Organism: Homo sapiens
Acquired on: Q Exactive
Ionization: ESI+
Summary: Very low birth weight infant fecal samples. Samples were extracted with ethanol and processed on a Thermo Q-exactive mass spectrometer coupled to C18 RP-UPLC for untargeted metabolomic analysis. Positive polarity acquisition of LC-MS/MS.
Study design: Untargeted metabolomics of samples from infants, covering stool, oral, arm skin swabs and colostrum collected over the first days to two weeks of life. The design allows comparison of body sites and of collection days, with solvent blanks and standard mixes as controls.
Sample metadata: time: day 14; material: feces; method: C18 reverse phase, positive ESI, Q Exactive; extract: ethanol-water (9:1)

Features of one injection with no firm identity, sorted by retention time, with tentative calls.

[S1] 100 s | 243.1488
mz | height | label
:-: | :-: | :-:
70.0655 | 0.020 | 
71.0495 | 0.021 | 
81.0700 | 0.017 | 
85.0649 | 0.037 | 
86.0966 | 0.039 | 
95.0491 | 0.043 | C6H7O+ (C9H12N2 lost)
99.0441 | 0.027 | 
105.0699 | 1.000 | C8H9+ (C7H10N2O lost)
106.0732 | 0.099 | 
107.0856 | 0.053 | C8H11+ (C7H8N2O lost)
109.0649 | 0.073 | C7H9O+ (C8H10N2 lost)
119.0857 | 0.017 | 
121.0648 | 0.050 | C8H9O+ (C7H10N2 lost)
123.0804 | 0.029 | 
125.0962 | 0.053 | C8H13O+ (C7H6N2 lost)
139.0753 | 0.019 | 
143.1067 | 0.059 | 
149.0962 | 0.048 | C10H13O+ (C5H6N2 lost)
165.0911 | 0.015 | 
167.1064 | 0.026 | 
197.1293 | 0.018 | 
200.1646 | 0.031 | 
201.0211 | 0.062 | 
203.0590 | 0.043 | 
207.1017 | 0.017 | 
207.1380 | 0.047 | 
219.0317 | 0.049 | 
243.1491 | 0.686 | C15H19N2O+ (precursor)
Best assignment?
Best ion formula, uncertain: C15H19N2O+. Confidence 0.52.

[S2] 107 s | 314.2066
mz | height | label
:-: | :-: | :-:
56.0501 | 0.031 | 
69.0702 | 0.049 | C5H9+
70.0655 | 0.104 | C4H8N+
72.0811 | 0.076 | C4H10N+
81.0337 | 0.060 | C5H5O+
84.0809 | 0.054 | C5H10N+
86.0966 | 0.239 | C5H12N+
89.0598 | 0.038 | 
98.0965 | 0.111 | C6H12N+
99.0442 | 0.028 | 
105.0337 | 0.142 | C7H5O+
112.1122 | 0.182 | C7H14N+
116.0708 | 0.056 | C5H10NO2+ (C10H18N2O2 lost)
121.0648 | 0.122 | C8H9O+ (C7H19N3O3 lost)
133.0860 | 0.033 | 
141.1384 | 0.045 | C8H17N2+ (C7H11NO4 lost)
149.0599 | 1.000 | C9H9O2+ (C6H19N3O2 lost)
151.0391 | 0.170 | C8H7O3+ (C7H21N3O lost)
155.1180 | 0.347 | C8H15N2O+ (C7H13NO3 lost)
169.1337 | 0.166 | C9H17N2O+ (C6H11NO3 lost)
182.1176 | 0.050 | C10H16NO2+ (C5H12N2O2 lost)
197.1286 | 0.255 | C10H17N2O2+ (C5H11NO2 lost)
201.0437 | 0.030 | 
201.1234 | 0.679 | C9H17N2O3+ (C6H11NO lost)
202.1267 | 0.074 | 
267.1338 | 0.054 | 
295.2025 | 0.038 | 
314.2063 | 0.065 | C15H28N3O4+ (precursor)
What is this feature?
Best ion formula, uncertain: C15H28N3O4+. This spectrum alone may not be enough to confirm it. Confidence 0.57.

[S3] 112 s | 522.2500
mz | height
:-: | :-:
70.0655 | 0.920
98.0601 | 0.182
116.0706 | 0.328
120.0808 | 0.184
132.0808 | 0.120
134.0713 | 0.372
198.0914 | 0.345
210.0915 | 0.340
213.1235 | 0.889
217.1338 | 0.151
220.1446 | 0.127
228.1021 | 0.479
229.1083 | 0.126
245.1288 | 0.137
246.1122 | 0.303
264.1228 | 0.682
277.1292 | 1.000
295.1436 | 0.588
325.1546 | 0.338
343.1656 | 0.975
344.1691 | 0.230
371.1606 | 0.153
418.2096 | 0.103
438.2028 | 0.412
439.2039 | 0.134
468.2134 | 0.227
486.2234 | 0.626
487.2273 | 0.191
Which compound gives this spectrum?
By mass alone: 132.0808 C9H10N+, 120.0808 C8H10N+, 116.0706 C5H10NO2+, 70.0655 C4H8N+. Commonly read as 120.0808 (phenylalanine immonium), 70.0655 (proline immonium), though other structures fit.

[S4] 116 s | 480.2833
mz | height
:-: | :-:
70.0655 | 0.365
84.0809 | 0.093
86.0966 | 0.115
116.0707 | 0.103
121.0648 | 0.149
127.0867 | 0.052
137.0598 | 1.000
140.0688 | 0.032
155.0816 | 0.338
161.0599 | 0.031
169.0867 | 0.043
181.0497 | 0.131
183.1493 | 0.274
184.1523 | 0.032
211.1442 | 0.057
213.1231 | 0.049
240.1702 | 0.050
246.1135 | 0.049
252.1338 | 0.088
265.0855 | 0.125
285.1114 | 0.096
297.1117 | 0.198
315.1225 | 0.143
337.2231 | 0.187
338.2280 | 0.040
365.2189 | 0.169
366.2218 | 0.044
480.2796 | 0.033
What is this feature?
By mass alone: 116.0707 C5H10NO2+, 86.0966 C5H12N+, 84.0809 C5H10N+, 70.0655 C4H8N+. Commonly read as 70.0655 (proline immonium), though other structures fit.

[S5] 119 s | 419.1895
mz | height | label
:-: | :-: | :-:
70.0655 | 0.125 | C4H8N+
77.0054 | 0.030 | 
84.0810 | 0.040 | C5H10N+
86.0965 | 0.077 | C5H12N+
95.0159 | 0.119 | 
99.0443 | 0.018 | 
116.0705 | 0.079 | C5H10NO2+
121.0650 | 0.024 | C8H9O+
125.0710 | 0.027 | C6H9N2O+
128.0706 | 0.021 | C6H10NO2+
138.0525 | 0.117 | C5H9NNaO2+
145.0680 | 0.092 | 
147.0472 | 0.141 | 
165.0579 | 0.018 | 
167.0704 | 0.027 | C9H11O3+
189.0934 | 0.040 | 
190.0585 | 0.037 | C7H9N3NaO2+
191.0427 | 0.019 | 
209.0534 | 0.116 | C7H10N2NaO4+
209.1295 | 0.074 | 
211.1445 | 0.019 | 
276.1316 | 0.088 | C12H19N3NaO3+ (C6H9NO3 lost)
304.1265 | 0.073 | C13H19N3NaO4+ (C5H9NO2 lost)
322.1371 | 0.485 | C13H21N3NaO5+ (C5H7NO lost)
323.1400 | 0.069 | 
330.1093 | 0.023 | 
365.2002 | 0.026 | 
419.1903 | 1.000 | C18H28N4NaO6+ (precursor)
What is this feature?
Best ion formula, uncertain: C18H28N4NaO6+. Confidence 0.61.
Structure candidates for C18H28N4O6 [M+Na]+, most likely first: O=C(O)C(CO)NC(=O)C1CCCN1C(=O)C1CCCN1C(=O)C1CCCN1, p=6%; NC(CO)C(=O)N1CCCC1C(=O)N1CCCC1C(=O)N1CCCC1C(=O)O, p=5%; O=C(O)C1CCCN1C(=O)C(CO)NC(=O)C1CCCN1C(=O)C1CCCN1 (in silico), p=4%; none of these, p=85%

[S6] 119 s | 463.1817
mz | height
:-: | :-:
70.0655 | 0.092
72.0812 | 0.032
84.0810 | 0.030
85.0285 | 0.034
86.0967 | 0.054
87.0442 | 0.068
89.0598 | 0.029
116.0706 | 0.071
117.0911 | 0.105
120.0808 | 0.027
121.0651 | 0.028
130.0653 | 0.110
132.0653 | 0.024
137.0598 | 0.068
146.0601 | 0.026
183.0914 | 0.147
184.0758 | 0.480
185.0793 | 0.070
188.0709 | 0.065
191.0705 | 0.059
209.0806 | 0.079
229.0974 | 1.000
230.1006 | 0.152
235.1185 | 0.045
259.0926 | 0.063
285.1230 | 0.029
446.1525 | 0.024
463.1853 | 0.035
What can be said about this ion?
By mass alone: 130.0653 C9H8N+, 116.0706 C5H10NO2+, 87.0442 C4H7O2+, 86.0967 C5H12N+, 70.0655 C4H8N+. Ranked ion formulas (unconfirmed): C21H27N4O8+ (score 0.49, explains 100%).

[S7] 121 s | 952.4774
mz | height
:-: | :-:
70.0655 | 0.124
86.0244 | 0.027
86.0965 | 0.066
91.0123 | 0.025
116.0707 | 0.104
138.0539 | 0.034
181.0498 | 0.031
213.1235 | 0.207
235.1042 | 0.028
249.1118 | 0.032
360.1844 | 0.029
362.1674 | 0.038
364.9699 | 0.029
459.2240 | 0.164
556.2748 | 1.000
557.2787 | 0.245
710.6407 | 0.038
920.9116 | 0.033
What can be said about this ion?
By mass alone: 116.0707 C5H10NO2+, 86.0965 C5H12N+, 70.0655 C4H8N+.

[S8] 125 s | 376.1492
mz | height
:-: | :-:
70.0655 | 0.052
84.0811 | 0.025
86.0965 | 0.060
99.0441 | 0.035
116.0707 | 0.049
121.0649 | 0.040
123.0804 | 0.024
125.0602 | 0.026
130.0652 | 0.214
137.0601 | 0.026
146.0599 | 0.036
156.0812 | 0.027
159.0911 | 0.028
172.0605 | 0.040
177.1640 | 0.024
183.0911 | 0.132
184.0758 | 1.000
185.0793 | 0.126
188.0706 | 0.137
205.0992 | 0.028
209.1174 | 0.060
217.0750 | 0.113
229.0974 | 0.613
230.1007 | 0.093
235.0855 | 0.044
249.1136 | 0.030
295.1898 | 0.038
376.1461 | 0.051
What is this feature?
By mass alone: 130.0652 C9H8N+, 86.0965 C5H12N+, 70.0655 C4H8N+. Commonly read as 130.0652 (indole methylene), though other structures fit. Ranked ion formulas (unconfirmed): C18H22N3O6+ (score 0.34, explains 90%).

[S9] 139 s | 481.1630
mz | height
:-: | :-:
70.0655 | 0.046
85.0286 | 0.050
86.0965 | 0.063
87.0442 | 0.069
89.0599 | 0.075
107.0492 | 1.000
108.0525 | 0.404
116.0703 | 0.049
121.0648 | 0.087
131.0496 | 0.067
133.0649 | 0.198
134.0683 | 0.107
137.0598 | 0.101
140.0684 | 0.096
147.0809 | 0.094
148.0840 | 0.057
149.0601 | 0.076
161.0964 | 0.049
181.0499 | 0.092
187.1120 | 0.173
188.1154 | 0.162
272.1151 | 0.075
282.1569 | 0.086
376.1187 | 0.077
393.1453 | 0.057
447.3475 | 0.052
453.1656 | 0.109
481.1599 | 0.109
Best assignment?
By mass alone: 89.0599 C4H9O2+, 87.0442 C4H7O2+, 86.0965 C5H12N+.

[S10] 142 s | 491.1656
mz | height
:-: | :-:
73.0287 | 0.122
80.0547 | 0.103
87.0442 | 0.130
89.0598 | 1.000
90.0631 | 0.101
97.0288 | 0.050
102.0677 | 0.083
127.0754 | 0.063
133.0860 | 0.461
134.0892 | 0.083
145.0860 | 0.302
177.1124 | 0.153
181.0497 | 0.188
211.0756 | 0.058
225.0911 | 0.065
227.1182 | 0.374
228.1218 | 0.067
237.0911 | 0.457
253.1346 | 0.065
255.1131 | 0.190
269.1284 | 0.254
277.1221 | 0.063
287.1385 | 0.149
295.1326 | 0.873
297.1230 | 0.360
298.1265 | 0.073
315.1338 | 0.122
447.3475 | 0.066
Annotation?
Neutral losses: C6H8O6 to 315.1338. By mass alone: 97.0288 C5H5O2+, 89.0598 C4H9O2+, 87.0442 C4H7O2+, 73.0287 C3H5O2+. Commonly read as 89.0598 (polyethylene glycol unit), though other structures fit. Ranked ion formulas (unconfirmed): C23H27N2O10+ (score 0.17, explains 90%).

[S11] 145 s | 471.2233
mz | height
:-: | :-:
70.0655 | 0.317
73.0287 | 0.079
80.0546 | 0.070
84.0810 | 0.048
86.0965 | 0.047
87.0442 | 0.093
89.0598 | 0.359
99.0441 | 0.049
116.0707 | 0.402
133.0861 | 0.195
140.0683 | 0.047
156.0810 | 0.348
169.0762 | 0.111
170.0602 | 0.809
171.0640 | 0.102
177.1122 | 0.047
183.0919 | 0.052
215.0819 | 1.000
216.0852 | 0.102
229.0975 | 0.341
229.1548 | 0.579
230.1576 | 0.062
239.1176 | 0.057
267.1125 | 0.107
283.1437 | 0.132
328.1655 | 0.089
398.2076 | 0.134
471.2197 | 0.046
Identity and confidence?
By mass alone: 156.0810 C11H10N+, 116.0707 C5H10NO2+, 89.0598 C4H9O2+, 87.0442 C4H7O2+, 73.0287 C3H5O2+, 70.0655 C4H8N+. Commonly read as 89.0598 (polyethylene glycol unit), 70.0655 (proline immonium), though other structures fit.

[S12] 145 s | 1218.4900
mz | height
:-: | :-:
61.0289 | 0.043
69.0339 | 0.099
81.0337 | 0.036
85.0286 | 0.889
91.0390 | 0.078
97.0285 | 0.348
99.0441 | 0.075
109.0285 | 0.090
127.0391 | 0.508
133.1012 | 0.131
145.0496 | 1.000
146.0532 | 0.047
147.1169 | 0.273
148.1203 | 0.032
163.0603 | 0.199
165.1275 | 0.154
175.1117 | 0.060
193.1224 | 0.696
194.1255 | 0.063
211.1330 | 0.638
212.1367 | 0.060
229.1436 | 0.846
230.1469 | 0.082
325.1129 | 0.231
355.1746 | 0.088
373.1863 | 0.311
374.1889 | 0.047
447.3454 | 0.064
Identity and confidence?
By mass alone: 147.1169 C11H15+, 133.1012 C10H13+, 91.0390 C3H7O3+, 85.0286 C4H5O2+, 69.0339 C4H5O+.

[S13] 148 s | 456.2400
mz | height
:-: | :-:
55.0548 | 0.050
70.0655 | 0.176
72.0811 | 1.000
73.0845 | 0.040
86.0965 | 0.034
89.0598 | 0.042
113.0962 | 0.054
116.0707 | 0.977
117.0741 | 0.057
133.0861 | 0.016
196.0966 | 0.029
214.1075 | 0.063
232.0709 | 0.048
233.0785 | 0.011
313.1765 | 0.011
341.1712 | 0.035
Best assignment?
By mass alone: 116.0707 C5H10NO2+, 72.0811 C4H10N+, 70.0655 C4H8N+. Commonly read as 70.0655 (proline immonium), though other structures fit. Ranked ion formulas (unconfirmed): C21H39NNaO6S+ (score 0.13, explains 96%).

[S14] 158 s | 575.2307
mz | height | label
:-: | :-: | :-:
59.0497 | 0.085 | C3H7O+
71.0494 | 0.064 | C4H7O+
81.0701 | 0.040 | C6H9+
85.0288 | 0.043 | C4H5O2+
87.0441 | 0.166 | C4H7O2+
89.0599 | 0.170 | C4H9O2+
93.0700 | 0.063 | C7H9+
95.0492 | 0.072 | C6H7O+
99.0441 | 0.098 | C5H7O2+
107.0855 | 0.120 | C8H11+
109.1011 | 0.042 | C8H13+
116.0708 | 0.071 | 
121.1010 | 0.058 | C9H13+
125.0961 | 0.119 | C8H13O+
133.0863 | 0.126 | C6H13O3+
138.0551 | 0.042 | 
143.1068 | 0.132 | C8H15O2+
147.1170 | 0.069 | C11H15+
151.1116 | 0.066 | C10H15O+
184.0759 | 0.042 | 
203.0525 | 0.229 | C6H12NaO6+
204.0870 | 0.076 | 
347.0964 | 0.093 | 
365.1061 | 0.382 | 
366.1092 | 0.070 | 
395.1677 | 0.244 | C18H28NaO8+ (C6H12O6 lost)
469.1596 | 0.094 | 
575.2320 | 1.000 | C24H40NaO14+ (precursor)
Identity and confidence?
Best ion formula, uncertain: C24H40NaO14+. This ion alone may not settle the call. Confidence 0.70.

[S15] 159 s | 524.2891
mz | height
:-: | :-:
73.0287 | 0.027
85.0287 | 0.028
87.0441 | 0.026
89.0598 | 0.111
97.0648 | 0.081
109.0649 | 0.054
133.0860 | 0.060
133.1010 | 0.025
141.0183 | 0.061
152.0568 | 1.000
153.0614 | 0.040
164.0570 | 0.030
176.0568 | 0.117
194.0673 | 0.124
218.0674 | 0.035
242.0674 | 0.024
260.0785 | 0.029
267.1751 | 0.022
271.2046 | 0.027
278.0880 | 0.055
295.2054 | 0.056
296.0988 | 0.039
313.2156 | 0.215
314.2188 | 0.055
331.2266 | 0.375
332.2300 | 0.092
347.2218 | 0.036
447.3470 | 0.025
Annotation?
Best ion formula, uncertain: C27H42NO9+. A better scan would help confirm this.
